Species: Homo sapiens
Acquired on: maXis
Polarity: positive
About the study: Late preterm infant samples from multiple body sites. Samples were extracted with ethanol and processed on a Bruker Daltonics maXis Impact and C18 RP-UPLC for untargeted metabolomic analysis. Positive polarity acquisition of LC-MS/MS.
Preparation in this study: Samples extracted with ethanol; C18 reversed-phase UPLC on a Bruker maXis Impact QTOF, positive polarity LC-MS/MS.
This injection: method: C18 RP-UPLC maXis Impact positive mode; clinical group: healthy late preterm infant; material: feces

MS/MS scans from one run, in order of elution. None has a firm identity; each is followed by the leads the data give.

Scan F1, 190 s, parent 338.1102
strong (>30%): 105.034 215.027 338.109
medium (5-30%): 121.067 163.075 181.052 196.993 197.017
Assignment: Tentatively Diethylene glycol dibenzoate, O=C(OCCOCCOC(=O)c1ccccc1)c1ccccc1 (C18H18O5, [M+Na]+). What was isolated is the M+1 isotope of that ion. Estimated probability 0.66.

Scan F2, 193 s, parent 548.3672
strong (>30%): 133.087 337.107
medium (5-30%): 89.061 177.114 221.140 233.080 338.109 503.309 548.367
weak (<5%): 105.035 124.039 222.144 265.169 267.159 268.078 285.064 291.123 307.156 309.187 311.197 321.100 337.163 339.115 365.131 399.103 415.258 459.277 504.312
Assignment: Ion formula C24H54NO12+; adduct and structure open. A better scan would help confirm this.

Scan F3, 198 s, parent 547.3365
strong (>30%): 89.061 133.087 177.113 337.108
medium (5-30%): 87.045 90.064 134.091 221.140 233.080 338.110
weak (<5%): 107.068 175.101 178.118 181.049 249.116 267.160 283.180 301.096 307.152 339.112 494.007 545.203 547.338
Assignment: [M+H]+ of C24H50O13, probably dodecaethylene glycol, OCCOCCOCCOCCOCCOCCOCCOCCOCCOCCOCCOCCO. Estimated probability 0.78.
Assigned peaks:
  547.338: precursor
  233.080: C13H13O4+
  221.140: C10H21O5+ (*CCOCCOCCOCCOCCO)
  177.113: C8H17O4+ (*CCOCCOCCOCCO)
  133.087: C6H13O3+ (*CCOCCOCCO)
  89.061: C4H9O2+ (*CCOCCO)
  87.045: C4H7O2+
Chance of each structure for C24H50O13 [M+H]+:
  78% dodecaethylene glycol, OCCOCCOCCOCCOCCOCCOCCOCCOCCOCCOCCOCCO
  22% not listed

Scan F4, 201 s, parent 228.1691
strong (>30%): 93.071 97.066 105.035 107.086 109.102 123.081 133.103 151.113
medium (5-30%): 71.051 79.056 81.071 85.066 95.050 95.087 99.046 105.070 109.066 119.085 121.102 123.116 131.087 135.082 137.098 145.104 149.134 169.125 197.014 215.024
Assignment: Ion C13H23O3+, likely [M+H]+ of C13H22O3; structure open. What was isolated is the M+1 isotope of that ion. Estimated probability 0.74.

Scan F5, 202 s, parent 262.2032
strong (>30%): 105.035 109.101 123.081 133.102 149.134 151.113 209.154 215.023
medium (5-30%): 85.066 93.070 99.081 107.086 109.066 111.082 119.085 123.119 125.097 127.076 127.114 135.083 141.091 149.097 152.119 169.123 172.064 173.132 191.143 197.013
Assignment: Ion C13H28NO4+, likely [M+NH4]+ of C13H24O4; structure open. Estimated probability 0.85.
Assigned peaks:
  209.154: C13H21O2+ (2 H2O + NH3 lost)
  191.143: C13H19O+ (H9NO3 lost)
  173.132: C13H17+ (H11NO4 lost)
  169.123: C10H17O2+ (C3H11NO2 lost)
  151.113: C10H15O+
  149.134: C11H17+
  149.097: C10H13O+
  141.091: C8H13O2+
  133.102: C10H13+
  127.114: C8H15O+
  127.076: C7H11O2+
  125.097: C8H13O+
  123.119: C9H15+
  123.081: C8H11O+
  119.085: C9H11+
  111.082: C7H11O+
  109.101: C8H13+
  109.066: C7H9O+
  107.086: C8H11+
  105.035: C7H5O+
  99.081: C6H11O+
  93.070: C7H9+
  85.066: C5H9O+

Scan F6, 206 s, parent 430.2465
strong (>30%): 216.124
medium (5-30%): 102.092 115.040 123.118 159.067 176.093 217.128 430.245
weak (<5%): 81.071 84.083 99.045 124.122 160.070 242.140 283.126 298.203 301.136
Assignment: [M+H]+ of C21H35NO8, probably COC(=O)CCC(=O)OCCN1C(C)(C)CC(OC(=O)CCC(=O)OC)CC1(C)C. Likely class: Carboxylic acids and derivatives. Estimated probability 0.78.
Assigned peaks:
  430.245: precursor
  242.140: C12H20NO4+
  216.124: C10H18NO4+
  176.093: C7H14NO4+
  159.067: C7H11O4+ (*CCOC(=O)CCC(=O)OC)
  123.118: C9H15+
  115.040: C5H7O3+ (*C(=O)CCC(=O)OC)
  102.092: C5H12NO+
  99.045: C5H7O2+
Chance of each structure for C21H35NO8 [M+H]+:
  78% COC(=O)CCC(=O)OCCN1C(C)(C)CC(OC(=O)CCC(=O)OC)CC1(C)C
  22% not listed

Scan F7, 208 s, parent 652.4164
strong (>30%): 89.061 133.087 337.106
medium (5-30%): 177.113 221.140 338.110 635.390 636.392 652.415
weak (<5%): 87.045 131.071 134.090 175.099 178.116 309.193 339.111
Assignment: Ion formula C28H62NO15+; adduct and structure open. Estimated probability 0.98.
Assigned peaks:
  652.415: precursor
  635.390: C28H59O15+ (NH3 lost)
  221.140: C10H21O5+
  177.113: C8H17O4+
  133.087: C6H13O3+
  89.061: C4H9O2+

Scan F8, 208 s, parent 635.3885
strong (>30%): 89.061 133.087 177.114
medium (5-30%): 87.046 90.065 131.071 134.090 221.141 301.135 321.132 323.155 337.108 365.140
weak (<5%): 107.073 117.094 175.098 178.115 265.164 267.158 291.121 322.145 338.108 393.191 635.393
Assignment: [M+H]+ of C28H58O15, probably HO-PEG14-OH, OCCOCCOCCOCCOCCOCCOCCOCCOCCOCCOCCOCCOCCOCCO. Likely class: Organooxygen compounds. Estimated probability 0.80.
Assigned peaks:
  635.393: precursor
  291.121: C16H19O5+
  221.141: C10H21O5+ (*CCOCCOCCOCCOCCO)
  177.114: C8H17O4+ (*CCOCCOCCOCCO)
  133.087: C6H13O3+ (*CCOCCOCCO)
  131.071: C6H11O3+
  89.061: C4H9O2+ (*CCOCCO)
  87.046: C4H7O2+
Chance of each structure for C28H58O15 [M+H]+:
  80% HO-PEG14-OH, OCCOCCOCCOCCOCCOCCOCCOCCOCCOCCOCCOCCOCCOCCO
  20% not listed

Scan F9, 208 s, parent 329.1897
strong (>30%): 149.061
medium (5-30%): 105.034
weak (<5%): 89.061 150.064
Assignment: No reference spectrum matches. Formula candidates: C16H29N2O3S+ (score 0.22, explains 78%).

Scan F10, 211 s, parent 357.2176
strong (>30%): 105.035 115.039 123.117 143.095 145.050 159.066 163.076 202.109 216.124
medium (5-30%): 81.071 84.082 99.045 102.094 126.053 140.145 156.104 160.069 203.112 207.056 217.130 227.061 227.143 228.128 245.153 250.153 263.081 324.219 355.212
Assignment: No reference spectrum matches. No confident formula. By mass alone: 140.145 C9H18N+, 84.082 C5H10N+, 81.071 C6H9+. Possible markers: 84.082 (lysine or pipecolate immonium).

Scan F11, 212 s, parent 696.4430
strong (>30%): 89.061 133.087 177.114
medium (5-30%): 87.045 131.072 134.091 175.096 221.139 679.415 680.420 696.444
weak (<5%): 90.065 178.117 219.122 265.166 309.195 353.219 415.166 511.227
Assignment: Tentatively HO-PEG15-OH, OCCOCCOCCOCCOCCOCCOCCOCCOCCOCCOCCOCCOCCOCCOCCO (C30H62O16, [M+NH4]+). A better scan would help confirm this. Estimated probability 0.62.
Assigned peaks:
  696.444: precursor
  679.415: C30H63O16+ (NH3 lost)
  265.166: C12H25O6+
  221.139: C10H21O5+
  177.114: C8H17O4+
  175.096: C8H15O4+
  133.087: C6H13O3+
  131.072: C6H11O3+
  89.061: C4H9O2+
  87.045: C4H7O2+
Chance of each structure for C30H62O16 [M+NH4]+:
  62% HO-PEG15-OH, OCCOCCOCCOCCOCCOCCOCCOCCOCCOCCOCCOCCOCCOCCOCCO
  38% not listed

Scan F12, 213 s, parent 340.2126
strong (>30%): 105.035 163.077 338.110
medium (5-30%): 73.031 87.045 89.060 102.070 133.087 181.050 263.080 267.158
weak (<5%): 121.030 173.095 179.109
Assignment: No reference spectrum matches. No confident formula. By mass alone: 89.060 C4H9O2+, 87.045 C4H7O2+. Possible markers: 89.060 (polyethylene glycol unit).

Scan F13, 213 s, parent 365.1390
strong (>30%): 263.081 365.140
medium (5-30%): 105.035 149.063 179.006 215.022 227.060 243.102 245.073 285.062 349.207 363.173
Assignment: Tentative composition C20H22NaO5+. A better scan would help confirm this.

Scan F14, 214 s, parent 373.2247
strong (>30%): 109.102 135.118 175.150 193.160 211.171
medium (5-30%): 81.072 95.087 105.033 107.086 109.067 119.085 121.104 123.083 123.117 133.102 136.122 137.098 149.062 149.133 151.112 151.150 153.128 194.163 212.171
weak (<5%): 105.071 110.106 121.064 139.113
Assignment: Ion C19H33O7+, likely [M+H]+ of C19H32O7; structure open. Estimated probability 0.97.
Assigned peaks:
  211.171: C13H23O2+
  193.160: C13H21O+
  175.150: C13H19+
  153.128: C10H17O+
  151.150: C11H19+
  151.112: C10H15O+
  149.133: C11H17+
  149.062: C9H9O2+
  139.113: C9H15O+
  137.098: C9H13O+
  135.118: C10H15+
  133.102: C10H13+
  123.117: C9H15+
  121.064: C8H9O+
  119.085: C9H11+
  109.102: C8H13+
  107.086: C8H11+
  105.071: C8H9+
  105.033: C7H5O+
  95.087: C7H11+
Chance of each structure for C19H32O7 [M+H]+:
  12% CC1=CC(=O)CC(C)(C)C1CCC(C)OC1OC(CO)C(O)C(O)C1O
  88% not listed

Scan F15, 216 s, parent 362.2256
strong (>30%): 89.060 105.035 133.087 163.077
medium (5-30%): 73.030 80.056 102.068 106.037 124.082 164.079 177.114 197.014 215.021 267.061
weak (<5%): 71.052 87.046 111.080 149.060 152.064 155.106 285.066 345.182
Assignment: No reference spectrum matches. No confident formula. By mass alone: 89.060 C4H9O2+, 73.030 C3H5O2+. Possible markers: 89.060 (polyethylene glycol unit).
